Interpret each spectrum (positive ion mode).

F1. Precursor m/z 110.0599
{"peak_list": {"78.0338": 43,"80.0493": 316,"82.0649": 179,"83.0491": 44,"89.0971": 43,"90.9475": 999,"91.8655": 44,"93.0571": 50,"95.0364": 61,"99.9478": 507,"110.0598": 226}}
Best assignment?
Ion C6H8NO+, likely [M+H]+ of C6H7NO; structure open. Some main peaks are unassigned, so the spectrum may be mixed. tR 6.4 min.

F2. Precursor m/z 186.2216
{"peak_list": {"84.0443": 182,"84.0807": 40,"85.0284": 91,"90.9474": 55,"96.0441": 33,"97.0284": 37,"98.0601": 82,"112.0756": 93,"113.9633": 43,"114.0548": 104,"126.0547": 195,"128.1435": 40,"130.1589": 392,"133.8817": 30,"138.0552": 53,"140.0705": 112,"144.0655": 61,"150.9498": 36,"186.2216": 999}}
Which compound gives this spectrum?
Ion formula C12H28N+; adduct and structure open. tR 6.4 min.

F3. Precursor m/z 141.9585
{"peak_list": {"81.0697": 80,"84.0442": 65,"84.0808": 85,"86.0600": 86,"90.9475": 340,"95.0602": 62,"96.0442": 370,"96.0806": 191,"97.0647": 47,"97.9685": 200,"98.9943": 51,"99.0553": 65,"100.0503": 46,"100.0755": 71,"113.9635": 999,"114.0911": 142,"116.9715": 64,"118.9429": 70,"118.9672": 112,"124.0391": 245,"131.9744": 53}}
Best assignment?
Precursor loses CO to 113.9635, CO2 to 97.9685. tR 6.4 min.

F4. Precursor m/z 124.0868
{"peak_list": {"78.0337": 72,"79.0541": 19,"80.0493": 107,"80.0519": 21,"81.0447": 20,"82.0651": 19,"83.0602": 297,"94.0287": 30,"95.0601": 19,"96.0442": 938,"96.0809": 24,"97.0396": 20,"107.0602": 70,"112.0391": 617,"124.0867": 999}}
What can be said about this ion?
Tentative composition C6H10N3+. This spectrum alone may not be enough to confirm it. tR 6.5 min.

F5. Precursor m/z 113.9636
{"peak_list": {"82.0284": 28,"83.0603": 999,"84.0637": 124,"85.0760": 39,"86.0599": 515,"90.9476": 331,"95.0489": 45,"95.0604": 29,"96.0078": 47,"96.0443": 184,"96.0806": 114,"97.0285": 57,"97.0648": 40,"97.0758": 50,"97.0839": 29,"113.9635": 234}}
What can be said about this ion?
Unassigned. tR 6.6 min.

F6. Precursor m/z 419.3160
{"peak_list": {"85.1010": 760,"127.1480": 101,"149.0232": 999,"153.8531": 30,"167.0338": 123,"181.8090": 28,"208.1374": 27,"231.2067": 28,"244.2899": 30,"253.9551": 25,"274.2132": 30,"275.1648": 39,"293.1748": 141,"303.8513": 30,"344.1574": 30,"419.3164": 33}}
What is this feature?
Likely Diisononyl phthalate, CC(C)CCCCCCOC(=O)c1ccccc1C(=O)OCCCCCCC(C)C or a close isomer (C26H42O4, [M+H]+). Likely class: Benzene and substituted derivatives. Confidence 0.84. tR 6.6 min.
Ranked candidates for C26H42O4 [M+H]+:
Diisononyl phthalate, CC(C)CCCCCCOC(=O)c1ccccc1C(=O)OCCCCCCC(C)C 36%
Bis(3,5,5-trimethylhexyl) phthalate, CC(CCOC(=O)c1ccccc1C(=O)OCCC(C)CC(C)(C)C)CC(C)(C)C 8%
other 56%

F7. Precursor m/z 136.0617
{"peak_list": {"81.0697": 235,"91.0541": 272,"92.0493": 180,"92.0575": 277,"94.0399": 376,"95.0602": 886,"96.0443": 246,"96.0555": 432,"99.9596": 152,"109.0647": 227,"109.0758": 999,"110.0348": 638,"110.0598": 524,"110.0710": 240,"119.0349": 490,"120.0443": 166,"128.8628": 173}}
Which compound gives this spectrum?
Fragments: 119.0349 C5H3N4+, 96.0555 C4H6N3+, 94.0399 C4H4N3+. Tentative composition C5H6N5+. Some main peaks are unassigned, so the spectrum may be mixed. tR 6.6 min.

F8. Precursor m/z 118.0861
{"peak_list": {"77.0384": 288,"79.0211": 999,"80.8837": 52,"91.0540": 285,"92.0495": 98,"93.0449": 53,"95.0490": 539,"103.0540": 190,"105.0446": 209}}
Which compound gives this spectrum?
Ion formula C5H12NO2+; adduct and structure open. Some main peaks are unassigned, so the spectrum may be mixed. tR 6.9 min.

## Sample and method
MS platform: Orbitrap Fusion
Material: globomycin standard
Method: positive mode, Orbitrap Fusion
Run type: standard
Title: Globomycin standard mass spectrums positive and negative mode MS and MS/MS
Repository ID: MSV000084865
